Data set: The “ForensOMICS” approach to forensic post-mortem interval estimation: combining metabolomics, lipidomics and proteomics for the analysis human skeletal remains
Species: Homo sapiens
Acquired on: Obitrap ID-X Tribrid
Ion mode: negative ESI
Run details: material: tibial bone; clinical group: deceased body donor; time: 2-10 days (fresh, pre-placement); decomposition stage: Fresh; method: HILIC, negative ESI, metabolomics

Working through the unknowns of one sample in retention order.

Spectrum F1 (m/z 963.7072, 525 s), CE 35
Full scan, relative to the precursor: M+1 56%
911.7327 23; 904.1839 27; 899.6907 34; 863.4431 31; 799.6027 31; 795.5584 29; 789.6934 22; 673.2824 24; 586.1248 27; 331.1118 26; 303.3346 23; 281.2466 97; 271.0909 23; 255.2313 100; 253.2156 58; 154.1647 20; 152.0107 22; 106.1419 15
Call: Best ion formula, uncertain: C56H99O12-. This ion alone may not settle the call.
Peak formulas, by exact mass: 899.6907: C55H95O9- loss of CH2O2 + H2O | 799.6027: C49H83O8- | 795.5584: C45H79O11- | 789.6934: C50H93O6- | 331.1118: C25H15O- | 281.2466: C18H33O2- | 255.2313: C16H31O2- | 253.2156: C16H29O2-

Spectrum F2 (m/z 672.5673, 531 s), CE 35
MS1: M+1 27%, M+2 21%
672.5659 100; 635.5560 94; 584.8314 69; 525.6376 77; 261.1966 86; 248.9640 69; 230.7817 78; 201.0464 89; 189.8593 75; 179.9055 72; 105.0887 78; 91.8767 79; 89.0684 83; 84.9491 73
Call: Reads as inorganic or metal-containing ion.

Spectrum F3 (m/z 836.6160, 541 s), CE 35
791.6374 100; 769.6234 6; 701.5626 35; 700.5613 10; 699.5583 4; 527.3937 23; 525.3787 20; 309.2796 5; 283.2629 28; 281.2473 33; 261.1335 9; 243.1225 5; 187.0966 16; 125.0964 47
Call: Best ion formula, uncertain: C48H87NO8P-.
Peak formulas, by exact mass: 701.5626: C44H78O4P- | 309.2796: C20H37O2- | 283.2629: C18H35O2- | 281.2473: C18H33O2- | 243.1225: C12H19O5- | 187.0966: C9H15O4- | 125.0964: C8H13O-

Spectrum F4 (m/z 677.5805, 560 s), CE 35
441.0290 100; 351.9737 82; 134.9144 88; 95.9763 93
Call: Reads as inorganic or metal-containing ion.

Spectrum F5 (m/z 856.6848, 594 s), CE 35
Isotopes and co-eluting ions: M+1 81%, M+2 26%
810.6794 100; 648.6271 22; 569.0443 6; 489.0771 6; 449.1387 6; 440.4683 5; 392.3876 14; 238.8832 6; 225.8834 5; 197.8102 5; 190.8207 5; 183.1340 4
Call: Best ion formula, uncertain: C49H94NO10-. A better scan would help confirm this.
Peak formulas, by exact mass: 810.6794: C48H92NO8- loss of CH2O2 | 648.6271: C42H82NO3- | 392.3876: C26H50NO-

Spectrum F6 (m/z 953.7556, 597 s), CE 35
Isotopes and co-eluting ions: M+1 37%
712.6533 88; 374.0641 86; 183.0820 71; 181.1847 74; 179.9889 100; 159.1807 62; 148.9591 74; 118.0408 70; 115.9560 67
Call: Best ion formula, uncertain: C63H99O6-. The selected precursor is its M+2 isotope peak.

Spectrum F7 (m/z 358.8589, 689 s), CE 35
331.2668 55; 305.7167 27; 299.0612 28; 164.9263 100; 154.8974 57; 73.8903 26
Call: Reads as inorganic or metal-containing ion. The spectrum may be mixed.

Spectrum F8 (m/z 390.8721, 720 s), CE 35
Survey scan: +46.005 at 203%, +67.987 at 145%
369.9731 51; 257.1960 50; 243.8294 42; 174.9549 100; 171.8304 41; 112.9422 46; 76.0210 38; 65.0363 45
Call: Reads as inorganic or metal-containing ion.

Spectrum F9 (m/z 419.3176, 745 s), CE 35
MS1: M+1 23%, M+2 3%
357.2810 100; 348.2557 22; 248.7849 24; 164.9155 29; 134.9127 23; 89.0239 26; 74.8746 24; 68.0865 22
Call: Tentative formulas, best first: C26H43O4- 0.17.
